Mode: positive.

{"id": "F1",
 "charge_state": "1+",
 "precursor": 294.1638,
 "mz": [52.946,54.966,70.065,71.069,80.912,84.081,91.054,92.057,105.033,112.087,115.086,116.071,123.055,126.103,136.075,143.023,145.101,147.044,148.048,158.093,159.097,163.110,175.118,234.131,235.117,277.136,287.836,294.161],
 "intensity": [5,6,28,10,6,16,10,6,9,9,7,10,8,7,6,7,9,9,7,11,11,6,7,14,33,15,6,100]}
By mass alone: 145.101 C11H13+, 136.075 C8H10NO+, 126.103 C6H12N3+, 123.055 C6H7N2O+, 115.086 C5H11N2O+, 112.087 C5H10N3+, 91.054 C7H7+, 84.081 C5H10N+, 70.065 C4H8N+. Commonly read as 136.075 (tyrosine immonium), 91.054 (benzyl or tropylium), 84.081 (lysine or pipecolate immonium), though other structures fit. Retention 83 s.

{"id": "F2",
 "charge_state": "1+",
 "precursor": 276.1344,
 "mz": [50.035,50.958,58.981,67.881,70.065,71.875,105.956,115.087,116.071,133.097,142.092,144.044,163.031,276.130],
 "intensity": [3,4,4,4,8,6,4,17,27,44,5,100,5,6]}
[M+H]+ of C14H17N3O3; best candidate, uncertain: COCC(=O)NCCNC(=O)c1c[nH]c2ccccc12. (p = 0.59). Retention 80 s.
Possible structures for C14H17N3O3 [M+H]+ (probability): COCC(=O)NCCNC(=O)c1c[nH]c2ccccc12 (59%); not listed (41%)
Peak formulas, by exact mass: 70.065 C4H8N+; 115.087 C5H11N2O+ (loss of C9H7NO2); 116.071 C5H10NO2+ (loss of C9H8N2O); 133.097 C5H13N2O2+ (loss of C9H5NO); 144.044 C9H6NO+ (loss of C5H12N2O2)

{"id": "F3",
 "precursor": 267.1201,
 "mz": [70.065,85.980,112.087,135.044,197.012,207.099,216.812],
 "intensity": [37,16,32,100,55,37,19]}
Mass differences fit C2H4O2 to 207.099. By mass alone: 112.087 C5H10N3+, 70.065 C4H8N+. Commonly read as 70.065 (proline immonium), though other structures fit. Retention 80 s.

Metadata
Source given for the study: environmental samples
Mass spectrometer: Q Exactive
Preparation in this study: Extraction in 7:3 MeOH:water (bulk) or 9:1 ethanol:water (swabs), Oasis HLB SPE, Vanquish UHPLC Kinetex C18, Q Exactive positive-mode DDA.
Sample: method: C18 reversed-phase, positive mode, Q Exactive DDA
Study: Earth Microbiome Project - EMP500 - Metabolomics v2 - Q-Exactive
